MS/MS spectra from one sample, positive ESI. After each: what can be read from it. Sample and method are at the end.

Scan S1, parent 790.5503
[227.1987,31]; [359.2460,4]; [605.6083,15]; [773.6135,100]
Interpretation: The ion is C38H80NO15+. A better scan would help confirm this. Much of the strong signal is not assigned to this ion. RT = 14.1 min

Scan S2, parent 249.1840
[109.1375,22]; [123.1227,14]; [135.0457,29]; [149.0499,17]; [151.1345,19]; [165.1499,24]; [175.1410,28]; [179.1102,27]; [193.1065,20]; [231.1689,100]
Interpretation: The ion is C16H25O2+. A better scan would help confirm this. Much of the strong signal is not assigned to this ion. RT = 14.7 min

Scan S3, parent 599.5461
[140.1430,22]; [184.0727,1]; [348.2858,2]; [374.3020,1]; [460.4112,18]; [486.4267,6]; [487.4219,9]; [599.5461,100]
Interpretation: Likely formula C35H66N8 ([M+H]+, ion C35H67N8+). (p = 0.88). RT = 14.2 min.
Possible structures for C35H66N8 [M+H]+ (probability): CC(C)(C)CC(C)(C)Nc1nc2nc(n1)N(C1CC(C)(C)NC(C)(C)C1)CCCCCCN2C1CC(C)(C)NC(C)(C)C1 25%; Cc1nc(NC2CCCCC2)nc(N(CCCCCCN(C)C2CC(C)(C)NC(C)(C)C2)C2CC(C)(C)NC(C)(C)C2)n1 6%; not listed 69%
Peak formulas, by exact mass: 599.5461 C35H67N8+ precursor; 487.4219 C27H51N8+; 486.4267 C28H52N7+; 460.4112 C26H50N7+; 374.3020 C20H36N7+; 348.2858 C18H34N7+; 140.1430 C9H18N+

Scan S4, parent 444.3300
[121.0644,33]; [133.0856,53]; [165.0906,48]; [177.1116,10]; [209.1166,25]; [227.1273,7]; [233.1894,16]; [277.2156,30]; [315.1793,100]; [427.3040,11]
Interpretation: Likely CC(C)(C)CC(C)(C)c1ccc(OCCOCCOCCOCCOCCO)cc1 (C24H42O6, [M+NH4]+). (p = 0.71). RT = 14.2 min.
Possible structures for C24H42O6 [M+NH4]+ (probability): CC(C)(C)CC(C)(C)c1ccc(OCCOCCOCCOCCOCCO)cc1 71%; CCCCCC(C)(C)c1ccc(OCCOCCOCCOCCOCCO)cc1 4%; not listed 25%
Peak formulas, by exact mass: 427.3040 C24H43O6+ (NH3 lost); 315.1793 C16H27O6+; 233.1894 C16H25O+; 227.1273 C12H19O4+; 209.1166 C12H17O3+; 165.0906 C10H13O2+; 121.0644 C8H9O+

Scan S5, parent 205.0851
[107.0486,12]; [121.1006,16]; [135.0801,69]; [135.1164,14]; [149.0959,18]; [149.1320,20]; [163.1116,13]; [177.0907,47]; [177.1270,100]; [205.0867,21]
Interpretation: Best ion formula, uncertain: C12H13O3+. (p = 0.71). RT = 14.9 min.
Peak formulas, by exact mass: 205.0867 C12H13O3+ precursor; 177.0907 C11H13O2+ (CO lost); 149.0959 C10H13O+ (C2O2 lost); 135.0801 C9H11O+ (C3H2O2 lost); 121.1006 C9H13+ (C3O3 lost); 107.0486 C7H7O+ (C5H6O2 lost)

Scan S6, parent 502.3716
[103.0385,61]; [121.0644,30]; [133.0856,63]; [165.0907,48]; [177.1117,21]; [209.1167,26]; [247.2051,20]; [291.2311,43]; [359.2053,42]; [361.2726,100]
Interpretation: The ion is C27H52NO7+. (p = 0.95). RT = 14.1 min.
Peak formulas, by exact mass: 359.2053 C18H31O7+; 247.2051 C17H27O+; 209.1167 C12H17O3+; 165.0907 C10H13O2+; 121.0644 C8H9O+; 103.0385 C4H7O3+

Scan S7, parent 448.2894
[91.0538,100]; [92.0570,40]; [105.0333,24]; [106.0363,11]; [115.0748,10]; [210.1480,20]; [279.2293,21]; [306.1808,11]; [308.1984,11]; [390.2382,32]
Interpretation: Low-mass fragments fit 91.0538 C7H7+. Formula: undetermined. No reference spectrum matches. RT = 14.0 min

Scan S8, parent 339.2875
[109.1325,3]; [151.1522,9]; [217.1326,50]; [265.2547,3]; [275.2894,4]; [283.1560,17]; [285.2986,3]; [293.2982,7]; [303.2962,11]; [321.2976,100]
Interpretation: The ion is C21H39O3+. A better scan would help confirm this. Much of the strong signal is not assigned to this ion. RT = 15.1 min

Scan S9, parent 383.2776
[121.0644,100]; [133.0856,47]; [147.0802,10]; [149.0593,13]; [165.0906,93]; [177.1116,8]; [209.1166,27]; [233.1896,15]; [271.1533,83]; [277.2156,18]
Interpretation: Likely Triton X-45(n=4), CC(C)(C)CC(C)(C)c1ccc(OCCOCCOCCOCCO)cc1 (C22H38O5, [M+H]+). Likely class: Benzene and substituted derivatives. (p = 0.75). RT = 14.4 min.
Possible structures for C22H38O5 [M+H]+ (probability): Triton X-45(n=4), CC(C)(C)CC(C)(C)c1ccc(OCCOCCOCCOCCO)cc1 75%; not listed 25%
Peak formulas, by exact mass: 277.2156 C18H29O2+; 271.1533 C14H23O5+; 233.1896 C16H25O+; 209.1166 C12H17O3+; 165.0906 C10H13O2+; 149.0593 C9H9O2+; 147.0802 C10H11O+; 121.0644 C8H9O+

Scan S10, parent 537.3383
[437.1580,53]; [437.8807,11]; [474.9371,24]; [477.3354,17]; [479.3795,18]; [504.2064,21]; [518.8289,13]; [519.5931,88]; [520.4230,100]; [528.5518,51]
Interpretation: The ion is C28H50NaO8+. Another ion of the same compound would help confirm this. RT = 13.9 min

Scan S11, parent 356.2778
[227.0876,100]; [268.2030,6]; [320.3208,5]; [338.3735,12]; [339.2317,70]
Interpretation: The ion is C20H38NO4+. A better scan would help confirm this. Much of the strong signal is not assigned to this ion. RT = 14.8 min

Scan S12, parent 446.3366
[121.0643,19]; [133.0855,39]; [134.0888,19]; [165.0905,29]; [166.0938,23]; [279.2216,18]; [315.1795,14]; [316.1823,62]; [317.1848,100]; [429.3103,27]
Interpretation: Neutral losses: NH3 to 429.3103. Low-mass fragments fit 133.0855 C6H13O3+, 121.0643 C8H9O+. Formula: undetermined. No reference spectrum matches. RT = 14.3 min

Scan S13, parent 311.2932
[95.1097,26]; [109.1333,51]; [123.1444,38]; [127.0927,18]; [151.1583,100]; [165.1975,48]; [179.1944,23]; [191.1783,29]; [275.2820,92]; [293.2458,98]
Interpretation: Best ion formula, uncertain: C20H39O2+. Much of the strong signal is not assigned to this ion. RT = 14.5 min

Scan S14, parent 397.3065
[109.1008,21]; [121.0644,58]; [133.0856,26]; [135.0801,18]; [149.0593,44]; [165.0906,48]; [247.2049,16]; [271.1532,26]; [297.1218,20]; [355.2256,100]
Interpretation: Low-mass fragments fit 135.0801 C9H11O+, 133.0856 C6H13O3+, 121.0644 C8H9O+, 109.1008 C8H13+. Formula: undetermined. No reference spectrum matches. RT = 15.0 min

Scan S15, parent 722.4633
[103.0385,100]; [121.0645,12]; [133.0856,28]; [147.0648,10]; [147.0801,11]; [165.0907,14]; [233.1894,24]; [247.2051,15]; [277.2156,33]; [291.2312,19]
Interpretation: Tentatively CC(C)(C)CC(C)(C)c1ccc(OCCOCCOCCOCCOCCOCCOCCOCCOCCOCCOCC(=O)O)cc1 (C36H64O13, [M+NH4]+). (p = 0.53). RT = 14.7 min.
Possible structures for C36H64O13 [M+NH4]+ (probability): CC(C)(C)CC(C)(C)c1ccc(OCCOCCOCCOCCOCCOCCOCCOCCOCCOCCOCC(=O)O)cc1 53%; CCCCCCCCc1ccc(OCCOCCOCCOCCOCCOCCOCCOCCOCCOCCOCC(=O)O)cc1 14%; not listed 33%
Peak formulas, by exact mass: 291.2312 C19H31O2+; 277.2156 C18H29O2+; 247.2051 C17H27O+; 233.1894 C16H25O+; 165.0907 C10H13O2+; 147.0801 C10H11O+; 147.0648 C6H11O4+; 133.0856 C6H13O3+; 121.0645 C8H9O+; 103.0385 C4H7O3+

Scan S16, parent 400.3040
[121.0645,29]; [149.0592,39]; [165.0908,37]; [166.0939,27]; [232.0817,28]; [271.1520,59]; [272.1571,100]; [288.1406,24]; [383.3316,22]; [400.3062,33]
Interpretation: Best ion formula, uncertain: C22H42NO5+. RT = 14.4 min

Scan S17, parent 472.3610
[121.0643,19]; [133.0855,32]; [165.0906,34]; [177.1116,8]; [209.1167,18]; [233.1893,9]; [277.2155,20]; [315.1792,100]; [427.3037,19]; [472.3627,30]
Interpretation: Likely formula C26H46O6 ([M+NH4]+, ion C26H50NO6+). (p = 0.85). RT = 14.4 min.
Possible structures for C26H46O6 [M+NH4]+ (probability): CCOCCOCCOCCOCCOCCOc1ccc(C(C)(C)CC(C)(C)C)cc1 12%; CCCCCCCC(C)(C)c1ccc(OCCOCCOCCOCCOCCO)cc1 (in silico) 3%; not listed 85%
Peak formulas, by exact mass: 472.3627 C26H50NO6+ precursor; 427.3037 C24H43O6+ (C2H7N lost); 315.1792 C16H27O6+; 233.1893 C16H25O+; 209.1167 C12H17O3+; 165.0906 C10H13O2+; 121.0643 C8H9O+

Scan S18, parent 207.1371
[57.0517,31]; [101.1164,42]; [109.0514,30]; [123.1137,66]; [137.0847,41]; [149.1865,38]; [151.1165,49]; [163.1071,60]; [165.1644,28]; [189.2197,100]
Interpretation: The ion is C13H19O2+. A better scan would help confirm this. Much of the strong signal is not assigned to this ion. RT = 14.8 min

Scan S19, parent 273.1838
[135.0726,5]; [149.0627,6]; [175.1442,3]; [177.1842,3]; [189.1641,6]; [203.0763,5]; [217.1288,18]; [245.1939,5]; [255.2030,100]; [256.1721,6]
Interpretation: The ion is C18H25O2+. A better scan would help confirm this. Much of the strong signal is not assigned to this ion. RT = 14.4 min

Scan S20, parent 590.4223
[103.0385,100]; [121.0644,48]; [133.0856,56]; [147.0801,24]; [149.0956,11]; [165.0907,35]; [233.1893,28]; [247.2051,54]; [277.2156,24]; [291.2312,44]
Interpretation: Tentatively CCCCCCCCCc1ccc(OCCOCCOCCOCCOCCOCCOCCOCCO)cc1 or a related isomer (C31H56O9, [M+NH4]+). (p = 0.52). RT = 14.6 min.
Possible structures for C31H56O9 [M+NH4]+ (probability): CCCCCCCCCc1ccc(OCCOCCOCCOCCOCCOCCOCCOCCO)cc1 20%; CCCCCCC(C)(C)c1ccc(OCCOCCOCCOCCOCCOCCOCCOCCO)cc1 11%; not listed 69%
Peak formulas, by exact mass: 291.2312 C19H31O2+; 277.2156 C18H29O2+; 247.2051 C17H27O+; 233.1893 C16H25O+; 165.0907 C10H13O2+; 149.0956 C10H13O+; 147.0801 C10H11O+; 121.0644 C8H9O+; 103.0385 C4H7O3+

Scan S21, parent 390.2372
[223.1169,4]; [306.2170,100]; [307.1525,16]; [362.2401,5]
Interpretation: Ranked ion formulas (unconfirmed): C21H32N3O4+ 0.34. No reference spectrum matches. RT = 14.0 min

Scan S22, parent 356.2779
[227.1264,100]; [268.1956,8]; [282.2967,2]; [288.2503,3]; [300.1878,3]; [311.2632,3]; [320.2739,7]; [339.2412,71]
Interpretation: Best ion formula, uncertain: C20H38NO4+. (p = 0.54). RT = 13.8 min.
Peak formulas, by exact mass: 227.1264 C12H19O4+

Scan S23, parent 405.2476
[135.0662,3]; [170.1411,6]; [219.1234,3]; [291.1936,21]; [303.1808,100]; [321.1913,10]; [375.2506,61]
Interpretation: Ranked ion formulas (unconfirmed): C21H33N4O4+ 0.32. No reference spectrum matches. RT = 15.1 min

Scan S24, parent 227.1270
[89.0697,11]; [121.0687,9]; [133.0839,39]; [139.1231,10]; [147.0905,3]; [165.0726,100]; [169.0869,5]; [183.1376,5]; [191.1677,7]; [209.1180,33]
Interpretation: The ion is C12H19O4+. A better scan would help confirm this. Much of the strong signal is not assigned to this ion. RT = 15.0 min

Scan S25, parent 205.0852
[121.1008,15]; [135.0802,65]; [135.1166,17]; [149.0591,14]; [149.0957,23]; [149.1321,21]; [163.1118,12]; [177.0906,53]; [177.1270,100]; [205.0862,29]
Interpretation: Best ion formula, uncertain: C12H13O3+. (p = 0.71). RT = 13.8 min.
Peak formulas, by exact mass: 205.0862 C12H13O3+ precursor; 177.0906 C11H13O2+ (CO lost); 149.0957 C10H13O+ (C2O2 lost); 149.0591 C9H9O2+ (C3H4O lost); 135.0802 C9H11O+ (C3H2O2 lost); 121.1008 C9H13+ (C3O3 lost)

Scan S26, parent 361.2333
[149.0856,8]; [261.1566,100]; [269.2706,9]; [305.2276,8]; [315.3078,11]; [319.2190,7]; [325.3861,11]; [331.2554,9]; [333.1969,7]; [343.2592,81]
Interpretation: Best ion formula, uncertain: C20H34NaO4+. Another ion of the same compound would help confirm this. RT = 14.9 min

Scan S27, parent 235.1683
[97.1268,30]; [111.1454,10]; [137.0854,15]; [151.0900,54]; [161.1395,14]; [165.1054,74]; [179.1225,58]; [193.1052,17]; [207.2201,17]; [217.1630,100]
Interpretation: The ion is C15H23O2+. A better scan would help confirm this. Much of the strong signal is not assigned to this ion. RT = 14.8 min

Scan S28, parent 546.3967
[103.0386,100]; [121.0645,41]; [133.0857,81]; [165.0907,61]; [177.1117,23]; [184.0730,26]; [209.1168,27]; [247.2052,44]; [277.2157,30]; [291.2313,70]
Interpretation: Tentatively CCCCCCCCCc1ccc(OCCOCCOCCOCCOCCOCCOCCO)cc1 or a related isomer (C29H52O8, [M+NH4]+). (p = 0.51). RT = 14.6 min.
Possible structures for C29H52O8 [M+NH4]+ (probability): CCCCCCCCCc1ccc(OCCOCCOCCOCCOCCOCCOCCO)cc1 21%; CCCCCCC(C)(C)c1ccc(OCCOCCOCCOCCOCCOCCOCCO)cc1 17%; not listed 62%
Peak formulas, by exact mass: 291.2313 C19H31O2+; 277.2157 C18H29O2+; 247.2052 C17H27O+; 209.1168 C12H17O3+; 184.0730 C9H12O4+•; 165.0907 C10H13O2+; 121.0645 C8H9O+; 103.0386 C4H7O3+

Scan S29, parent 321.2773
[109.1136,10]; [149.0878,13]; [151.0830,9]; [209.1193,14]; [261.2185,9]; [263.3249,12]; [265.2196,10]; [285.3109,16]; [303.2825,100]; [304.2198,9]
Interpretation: Best ion formula, uncertain: C21H37O2+. A better scan would help confirm this. Much of the strong signal is not assigned to this ion. RT = 14.5 min

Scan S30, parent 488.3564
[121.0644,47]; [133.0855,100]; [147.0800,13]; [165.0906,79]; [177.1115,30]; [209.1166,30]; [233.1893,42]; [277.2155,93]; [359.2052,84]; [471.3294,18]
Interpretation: Likely CC(C)(C)CC(C)(C)c1ccc(OCCOCCOCCOCCOCCOCCO)cc1 (C26H46O7, [M+NH4]+). Likely class: Benzene and substituted derivatives. (p = 0.73). RT = 14.3 min.
Possible structures for C26H46O7 [M+NH4]+ (probability): CC(C)(C)CC(C)(C)c1ccc(OCCOCCOCCOCCOCCOCCO)cc1 73%; not listed 27%
Peak formulas, by exact mass: 471.3294 C26H47O7+ (NH3 lost); 359.2052 C18H31O7+; 233.1893 C16H25O+; 209.1166 C12H17O3+; 165.0906 C10H13O2+; 147.0800 C10H11O+; 121.0644 C8H9O+

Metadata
Species: Homo sapiens
Instrument: LTQ Orbitrap Velos
Treatment: mock infection
Time: 12 h
Method: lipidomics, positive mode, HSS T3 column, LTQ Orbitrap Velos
Extract: MPLEx chloroform phase (lipids)
Material: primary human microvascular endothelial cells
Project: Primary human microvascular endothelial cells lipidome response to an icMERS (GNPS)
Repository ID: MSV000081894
